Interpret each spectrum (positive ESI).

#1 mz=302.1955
strong (>30%): 102.0916 [C5H12NO+] 123.1161 [C9H15+]
medium (5-30%): 81.0700 [C6H9+] 84.0824 128.1055 263.9009 302.1948 [precursor]
weak (<5%): 103.0951 124.1232 184.1679
Result: Likely formula C15H27NO5 ([M+H]+, ion C15H28NO5+). This scan alone may not settle the call. RT 48 s.

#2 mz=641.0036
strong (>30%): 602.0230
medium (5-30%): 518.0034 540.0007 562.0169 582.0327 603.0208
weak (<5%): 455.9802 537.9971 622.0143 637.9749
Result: Likely inorganic or metal-containing ion. This scan alone may not settle the call. RT 68 s.

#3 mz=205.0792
strong (>30%): 164.0394 [C8H8N2S+•]
medium (5-30%): 106.0642 131.0603 [C8H7N2+] 163.0323 [C8H7N2S+] 165.0437
weak (<5%): 84.9604 166.0386 174.9859 205.0809 [precursor]
Result: Likely formula C11H12N2S ([M+H]+, ion C11H13N2S+). This scan alone may not settle the call. RT 193 s.
Chance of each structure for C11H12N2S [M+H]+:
- 6-methyl-2-prop-2-enylsulfanyl-1H-benzimidazole, C=CCSc1nc2ccc(C)cc2[nH]1, p=0.34
- 4-methyl-2-prop-2-enylsulfanyl-1H-benzimidazole, C=CCSc1nc2c(C)cccc2[nH]1, p=0.04
- other, p=0.62

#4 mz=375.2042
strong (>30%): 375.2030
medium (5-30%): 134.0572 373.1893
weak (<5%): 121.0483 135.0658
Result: Composition C22H28N2NaO2+; not identified further. Another ion of the same compound would help confirm this. RT 282 s.

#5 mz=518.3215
strong (>30%): 146.9813 [C2H5NaO4P+] 184.0726 313.2724 459.2474 [C21H41NaO7P+] 518.3204 [precursor]
medium (5-30%): 86.0986 104.1070 [C5H14NO+] 124.9973 164.9915 [C2H7NaO5P+] 240.0990 313.2227 314.2751 460.2559
weak (<5%): 97.1010 257.2448 258.2507 335.2544 460.2191
Result: Tentatively the lipid LPC 16:0 (C24H50NO7P, [M+Na]+). RT 381 s.

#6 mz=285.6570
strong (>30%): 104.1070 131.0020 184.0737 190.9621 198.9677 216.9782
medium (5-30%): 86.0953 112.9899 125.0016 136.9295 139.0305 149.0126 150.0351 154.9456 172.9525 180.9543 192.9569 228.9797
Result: Likely inorganic or metal-containing ion. This scan alone may not settle the call. RT 388 s.

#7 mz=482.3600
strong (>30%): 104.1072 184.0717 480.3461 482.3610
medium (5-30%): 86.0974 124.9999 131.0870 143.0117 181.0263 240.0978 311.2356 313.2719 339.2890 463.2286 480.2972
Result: Probably LPC O-16:0, C24H52NO6P, as [M+H]+. RT 398 s.

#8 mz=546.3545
strong (>30%): 146.9823 [C2H5NaO4P+] 341.3065 [C21H41O3+] 487.2798 [C23H45NaO7P+] 546.3522 [precursor]
medium (5-30%): 86.0966 [C5H12N+] 164.9923 [C2H7NaO5P+] 285.2810 342.3067 475.2083 488.2831
weak (<5%): 147.9787 184.0713 240.0974 267.2712 363.2915
Result: Probably LPC 18:0, C26H54NO7P, as [M+Na]+. RT 415 s.

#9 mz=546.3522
strong (>30%): 146.9813 [C2H5NaO4P+] 341.3041 [C21H41O3+] 487.2798 [C23H45NaO7P+] 546.3549 [precursor]
medium (5-30%): 86.0972 [C5H12N+] 164.9899 184.0726 342.3058 459.2462 461.2669 462.2660 488.2837 489.2909
weak (<5%): 97.1013 147.9851 208.0030 285.2768 343.3102 443.2543 475.2133
Result: Probably LPC 18:0, C26H54NO7P, as [M+Na]+. RT 417 s.

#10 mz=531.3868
strong (>30%): 531.3859 [precursor]
medium (5-30%): 311.2952 [C20H39O2+]
weak (<5%): 102.0921 312.2959 349.1787 408.3430
Result: Likely formula C27H56O8 ([M+Na]+, ion C27H56NaO8+). Likely class: Organooxygen compounds. Another ion of the same compound would help confirm this. RT 454 s.

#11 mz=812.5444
strong (>30%): 184.0732 [C5H15NO4P+]
medium (5-30%): 629.4750 [C32H70O9P+] 630.4699 [C31H69NO9P+] 753.4723 [C41H70O10P+] 754.4708 812.5443 [precursor]
weak (<5%): 86.0982 146.9815 185.0770 207.9980 810.5363
Result: Likely formula C44H78NO10P ([M+H]+, ion C44H79NO10P+). This scan alone may not settle the call. RT 502 s.

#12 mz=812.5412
strong (>30%): 184.0725
medium (5-30%): 185.0768 629.4730 630.4832 [C33H70NNaO6P+] 753.4700 [C39H71NaO10P+] 754.4662 [C38H70NNaO10P+] 812.5433 [precursor]
weak (<5%): 631.4819 755.4752 810.5321
Result: Ion formula probably C42H80NNaO10P+. Likely class: Glycerophospholipids. RT 509 s.

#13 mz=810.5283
strong (>30%): 184.0729 [C5H15NO4P+] 627.4595 [C32H68O9P+] 751.4520 [C41H68O10P+]
medium (5-30%): 146.9821 628.4604 752.4579 810.5242 [precursor]
weak (<5%): 86.0969 185.0755 207.9977 226.9476 629.4733 753.4643
Result: Likely formula C44H76NO10P ([M+H]+, ion C44H77NO10P+). This scan alone may not settle the call. RT 520 s.
Chance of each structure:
- CCCCCCCCCCCCCCCC(=O)OCC(COP(=O)([O-])OCC[N+](C)(C)C)OC(=O)CCCC=CCC1C=CC(=O)C1=CC1OC1CCCCC as [M+H]+, p=0.03
- CCCCCC=CC=CC(=O)CCCCCCCC(=O)OC(COC(=O)CCCCCCCCc1oc(CCC)c(C)c1C)COP(=O)(O)OCC[N+](C)(C)C as [M+H]+, p=0.03
- CCC=CCC(O)C=CC=CCCCCCCCC(=O)OC(COC(=O)CCCCCCCCc1oc(CCC)c(C)c1C)COP(=O)(O)OCC[N+](C)(C)C as [M+H]+, p=0.03
- CCC=CCC(O)C=CC=CCCCCCCCC(=O)OCC(COP(=O)(O)OCC[N+](C)(C)C)OC(=O)CCCCCCCCc1oc(CCC)c(C)c1C as [M+H]+, p=0.03
- other, p=0.88

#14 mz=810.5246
strong (>30%): 184.0722 [C9H12O4+•]
medium (5-30%): 185.0754 207.9980 [C3H8NNaO6P+] 627.4581 628.4648 751.4495 [C39H69NaO10P+] 752.4563 810.5271 [precursor]
weak (<5%): 86.0980 146.9826 629.4593 753.4629 808.5660
Result: Ion formula probably C42H78NNaO10P+. Another ion of the same compound would help confirm this. RT 522 s.

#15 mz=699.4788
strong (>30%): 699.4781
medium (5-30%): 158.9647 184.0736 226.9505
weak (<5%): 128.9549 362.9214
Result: Ion formula probably C38H69NO8P+. The selected precursor is its M+1 isotope peak. RT 535 s.

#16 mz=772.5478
strong (>30%): 184.0724 [C9H12O4+•]
medium (5-30%): 185.0758 226.9498 772.5493 [precursor]
weak (<5%): 86.0977 158.9644 362.9261 430.9152 756.5567
Result: Ion formula probably C42H79NO9P+. This scan alone may not settle the call. RT 549 s.

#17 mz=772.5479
strong (>30%): 184.0729 [C5H15NO4P+]
medium (5-30%): 158.9623 185.0763 226.9501 772.5507 [precursor]
weak (<5%): 227.9548 294.9389 362.9253 430.9184
Result: Probably PC 34:3;O, C42H78NO9P, as [M+H]+. This scan alone may not settle the call. RT 560 s.

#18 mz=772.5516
strong (>30%): 184.0728 [C5H15NO4P+]
medium (5-30%): 185.0769 226.9504 362.9288 772.5499 [precursor]
weak (<5%): 90.9770 158.9600 195.0005 265.9612 294.9422 430.9131
Result: Probably PC 34:3;O, C42H78NO9P, as [M+H]+. This scan alone may not settle the call. RT 561 s.

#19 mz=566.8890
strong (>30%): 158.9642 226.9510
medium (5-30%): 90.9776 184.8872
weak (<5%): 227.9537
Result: Likely inorganic or metal-containing ion. RT 561 s.

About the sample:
Organism or sample type: Mus musculus
Instrument: impact
Preparation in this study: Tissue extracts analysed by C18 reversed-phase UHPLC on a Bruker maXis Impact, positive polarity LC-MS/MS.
Run details: material: vagina; method: C18 RP-UHPLC positive maXis Impact; treatment: GBS colonization
Accession: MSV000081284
